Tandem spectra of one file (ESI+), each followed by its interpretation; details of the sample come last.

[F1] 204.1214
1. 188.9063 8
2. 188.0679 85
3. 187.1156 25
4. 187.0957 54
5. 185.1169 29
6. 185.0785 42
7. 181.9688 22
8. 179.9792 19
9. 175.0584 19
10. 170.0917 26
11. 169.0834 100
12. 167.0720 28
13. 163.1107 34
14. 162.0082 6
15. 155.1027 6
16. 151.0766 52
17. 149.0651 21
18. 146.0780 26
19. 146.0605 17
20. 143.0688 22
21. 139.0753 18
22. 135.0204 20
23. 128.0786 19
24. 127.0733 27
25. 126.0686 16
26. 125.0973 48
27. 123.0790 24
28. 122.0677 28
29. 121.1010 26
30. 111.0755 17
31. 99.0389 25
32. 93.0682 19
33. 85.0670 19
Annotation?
Precursor loses H2O + NH3 to 169.0834. Formula: undetermined. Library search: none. RT = 1.3 min

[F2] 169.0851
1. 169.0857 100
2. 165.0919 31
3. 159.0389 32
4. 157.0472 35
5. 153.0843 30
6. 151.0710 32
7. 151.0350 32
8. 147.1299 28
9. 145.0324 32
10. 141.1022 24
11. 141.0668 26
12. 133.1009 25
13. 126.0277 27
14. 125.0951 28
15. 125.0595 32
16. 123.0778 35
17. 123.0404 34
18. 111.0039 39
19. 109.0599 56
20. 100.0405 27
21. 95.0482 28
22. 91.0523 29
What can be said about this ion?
Best ion formula, uncertain: C9H13O3+. A better scan would help confirm this. Much of the strong signal is not assigned to this ion. RT = 1.3 min

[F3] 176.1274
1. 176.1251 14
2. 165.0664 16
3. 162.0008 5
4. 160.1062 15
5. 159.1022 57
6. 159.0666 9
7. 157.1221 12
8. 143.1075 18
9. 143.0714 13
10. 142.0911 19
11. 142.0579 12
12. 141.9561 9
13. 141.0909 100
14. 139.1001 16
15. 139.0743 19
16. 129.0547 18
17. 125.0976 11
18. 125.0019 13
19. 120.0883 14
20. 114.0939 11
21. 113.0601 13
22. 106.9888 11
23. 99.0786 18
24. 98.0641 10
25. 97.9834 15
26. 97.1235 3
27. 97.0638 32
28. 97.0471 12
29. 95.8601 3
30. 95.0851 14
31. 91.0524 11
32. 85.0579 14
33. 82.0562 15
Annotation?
Best ion formula, uncertain: C8H18NO3+. Much of the strong signal is not assigned to this ion. RT = 1.3 min

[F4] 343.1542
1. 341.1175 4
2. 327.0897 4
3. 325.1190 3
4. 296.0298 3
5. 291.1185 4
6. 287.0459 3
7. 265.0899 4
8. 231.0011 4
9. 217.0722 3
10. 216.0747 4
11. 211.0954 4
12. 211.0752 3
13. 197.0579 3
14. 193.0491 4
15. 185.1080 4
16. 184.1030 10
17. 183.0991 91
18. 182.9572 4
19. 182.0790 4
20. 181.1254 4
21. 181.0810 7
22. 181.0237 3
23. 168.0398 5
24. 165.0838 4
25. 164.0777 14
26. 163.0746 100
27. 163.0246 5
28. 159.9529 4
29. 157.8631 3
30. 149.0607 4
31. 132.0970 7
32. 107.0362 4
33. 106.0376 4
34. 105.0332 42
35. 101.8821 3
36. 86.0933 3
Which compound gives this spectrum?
[M+H]+ of C20H22O5; a weak lead is Di(propylene glycol) dibenzoate, CC(COCC(C)OC(=O)c1ccccc1)OC(=O)c1ccccc1 or something close to it. (p = 0.60). RT = 1.3 min.
Structure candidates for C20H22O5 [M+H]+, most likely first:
- Di(propylene glycol) dibenzoate, CC(COCC(C)OC(=O)c1ccccc1)OC(=O)c1ccccc1, p=0.30
- 2-(2-benzoyloxypropoxy)propyl benzoate, CC(COC(=O)c1ccccc1)OCC(C)OC(=O)c1ccccc1, p=0.20
- 3-(3-benzoyloxypropoxy)propyl benzoate, O=C(OCCCOCCCOC(=O)c1ccccc1)c1ccccc1, p=0.10
- 3-(2-benzoyloxypropoxy)propyl benzoate, CC(COCCCOC(=O)c1ccccc1)OC(=O)c1ccccc1, p=0.04
- not listed, p=0.36
Assigned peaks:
- 105.0332: C7H5O+
- 163.0746: C10H11O2+
- 211.0954: C11H15O4+

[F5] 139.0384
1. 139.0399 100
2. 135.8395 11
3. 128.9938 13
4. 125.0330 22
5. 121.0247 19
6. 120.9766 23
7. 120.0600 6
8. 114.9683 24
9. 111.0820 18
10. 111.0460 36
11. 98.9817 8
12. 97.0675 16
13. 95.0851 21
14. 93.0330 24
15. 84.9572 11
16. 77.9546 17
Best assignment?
Best ion formula, uncertain: C7H7O3+. A better scan would help confirm this. RT = 1.3 min

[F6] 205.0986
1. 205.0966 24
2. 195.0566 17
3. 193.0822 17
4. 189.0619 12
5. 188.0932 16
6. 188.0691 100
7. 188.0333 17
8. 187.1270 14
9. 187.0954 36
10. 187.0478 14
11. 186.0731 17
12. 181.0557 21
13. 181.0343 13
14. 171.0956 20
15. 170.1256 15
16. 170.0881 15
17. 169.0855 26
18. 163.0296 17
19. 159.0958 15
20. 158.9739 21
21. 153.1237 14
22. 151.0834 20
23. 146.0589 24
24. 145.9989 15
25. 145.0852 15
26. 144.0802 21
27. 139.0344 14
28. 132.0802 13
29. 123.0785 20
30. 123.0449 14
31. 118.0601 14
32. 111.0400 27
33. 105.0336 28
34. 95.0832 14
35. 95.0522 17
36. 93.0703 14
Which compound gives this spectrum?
Best ion formula, uncertain: C11H13N2O2+. Much of the strong signal is not assigned to this ion. RT = 1.4 min

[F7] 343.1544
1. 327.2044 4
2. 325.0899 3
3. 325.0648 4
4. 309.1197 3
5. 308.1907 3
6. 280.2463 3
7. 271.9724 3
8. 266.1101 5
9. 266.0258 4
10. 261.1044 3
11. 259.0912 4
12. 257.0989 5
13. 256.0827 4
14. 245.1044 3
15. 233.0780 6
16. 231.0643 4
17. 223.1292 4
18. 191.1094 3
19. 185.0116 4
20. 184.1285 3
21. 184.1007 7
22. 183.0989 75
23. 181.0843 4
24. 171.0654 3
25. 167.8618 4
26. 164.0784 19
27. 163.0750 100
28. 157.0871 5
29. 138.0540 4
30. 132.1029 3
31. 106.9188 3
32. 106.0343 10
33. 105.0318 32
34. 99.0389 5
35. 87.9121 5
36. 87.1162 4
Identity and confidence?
[M+H]+ of C20H22O5; a weak lead is Di(propylene glycol) dibenzoate, CC(COCC(C)OC(=O)c1ccccc1)OC(=O)c1ccccc1 or something close to it. Much of the strong signal is not assigned to this ion. RT = 1.4 min

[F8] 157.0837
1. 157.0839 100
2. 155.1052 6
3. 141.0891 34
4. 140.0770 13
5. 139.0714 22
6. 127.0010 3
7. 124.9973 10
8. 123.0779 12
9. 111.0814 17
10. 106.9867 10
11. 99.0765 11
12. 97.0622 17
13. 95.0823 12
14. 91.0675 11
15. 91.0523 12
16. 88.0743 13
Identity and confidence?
Best ion formula, uncertain: C6H14NaO3+. RT = 1.4 min

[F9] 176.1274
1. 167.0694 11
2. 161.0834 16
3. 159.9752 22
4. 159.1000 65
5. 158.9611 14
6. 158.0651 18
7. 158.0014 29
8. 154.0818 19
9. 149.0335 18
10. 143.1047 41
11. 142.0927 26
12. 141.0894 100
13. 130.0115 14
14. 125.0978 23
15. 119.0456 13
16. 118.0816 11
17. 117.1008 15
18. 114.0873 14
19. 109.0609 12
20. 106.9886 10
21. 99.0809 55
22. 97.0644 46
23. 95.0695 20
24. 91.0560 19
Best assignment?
Composition C8H18NO3+; not identified further. A better scan would help confirm this. Much of the strong signal is not assigned to this ion. RT = 1.4 min

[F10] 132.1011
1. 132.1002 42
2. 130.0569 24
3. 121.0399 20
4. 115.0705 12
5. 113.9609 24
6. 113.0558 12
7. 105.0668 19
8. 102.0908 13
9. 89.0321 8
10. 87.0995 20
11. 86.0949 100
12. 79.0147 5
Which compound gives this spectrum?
Precursor loses CH2O to 102.0908, CH2O2 to 86.0949. Formula: undetermined. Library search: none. RT = 1.5 min

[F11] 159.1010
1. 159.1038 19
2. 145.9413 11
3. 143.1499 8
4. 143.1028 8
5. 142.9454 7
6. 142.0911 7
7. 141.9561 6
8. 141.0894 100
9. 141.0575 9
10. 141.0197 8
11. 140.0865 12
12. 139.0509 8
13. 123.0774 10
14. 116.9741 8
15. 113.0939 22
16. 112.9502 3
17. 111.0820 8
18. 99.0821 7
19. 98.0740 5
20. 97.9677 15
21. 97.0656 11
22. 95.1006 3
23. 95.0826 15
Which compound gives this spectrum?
Best ion formula, uncertain: C8H15O3+. A better scan would help confirm this. (p = 0.89). RT = 1.5 min.
Assigned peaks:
- 141.0894: C8H13O2+ (loss of H2O)

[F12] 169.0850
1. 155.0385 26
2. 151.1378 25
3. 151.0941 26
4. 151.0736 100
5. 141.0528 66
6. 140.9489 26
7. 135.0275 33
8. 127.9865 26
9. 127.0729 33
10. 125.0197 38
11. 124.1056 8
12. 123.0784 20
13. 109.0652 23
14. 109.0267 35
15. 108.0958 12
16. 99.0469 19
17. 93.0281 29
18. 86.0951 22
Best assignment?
Precursor loses H2O to 151.0736, C2H4 to 141.0528, C2H2O to 127.0729, CH2O2 to 123.0784. By mass alone: 109.0652 C7H9O+. Formula: undetermined. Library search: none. RT = 1.5 min

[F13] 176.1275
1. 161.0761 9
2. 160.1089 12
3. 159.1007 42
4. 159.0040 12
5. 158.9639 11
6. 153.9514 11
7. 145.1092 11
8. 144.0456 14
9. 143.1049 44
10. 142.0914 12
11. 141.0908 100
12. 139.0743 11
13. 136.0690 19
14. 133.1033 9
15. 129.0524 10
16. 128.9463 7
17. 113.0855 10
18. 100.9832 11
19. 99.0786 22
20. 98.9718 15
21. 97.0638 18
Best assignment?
Best ion formula, uncertain: C8H18NO3+. RT = 1.5 min

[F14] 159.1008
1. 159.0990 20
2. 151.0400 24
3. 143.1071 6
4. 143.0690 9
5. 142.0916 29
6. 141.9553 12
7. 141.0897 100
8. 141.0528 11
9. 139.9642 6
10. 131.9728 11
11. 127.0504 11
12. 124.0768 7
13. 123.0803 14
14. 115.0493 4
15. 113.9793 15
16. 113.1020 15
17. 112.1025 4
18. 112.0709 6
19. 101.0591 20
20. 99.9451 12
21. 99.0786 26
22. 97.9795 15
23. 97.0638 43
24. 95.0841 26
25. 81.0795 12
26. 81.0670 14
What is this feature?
Composition C8H15O3+; not identified further. A better scan would help confirm this. RT = 1.5 min

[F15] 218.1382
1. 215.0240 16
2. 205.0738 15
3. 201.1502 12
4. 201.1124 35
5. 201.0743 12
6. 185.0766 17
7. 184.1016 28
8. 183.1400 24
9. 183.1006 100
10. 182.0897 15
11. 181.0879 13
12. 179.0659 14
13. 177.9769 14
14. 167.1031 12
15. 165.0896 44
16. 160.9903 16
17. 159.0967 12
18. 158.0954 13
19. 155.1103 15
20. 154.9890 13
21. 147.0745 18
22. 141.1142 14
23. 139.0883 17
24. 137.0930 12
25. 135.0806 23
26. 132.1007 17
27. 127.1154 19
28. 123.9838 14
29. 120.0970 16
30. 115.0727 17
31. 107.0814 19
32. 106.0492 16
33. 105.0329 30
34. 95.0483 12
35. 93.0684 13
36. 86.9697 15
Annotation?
Composition C10H20NO4+; not identified further. Much of the strong signal is not assigned to this ion. RT = 1.5 min

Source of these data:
Organism or sample type: Homo sapiens
Acquired on: maXis
Study design: Surface skin metabolomics of surfers sampled at different body sites, plus a surfboard sample. Volunteers were each swabbed at nine body sites. The design allows comparison of body sites.
Preparation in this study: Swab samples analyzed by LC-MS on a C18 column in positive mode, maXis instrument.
Method: C18 column, positive mode, maXis
Material: skin swab, nose
Project: Surferbiome London
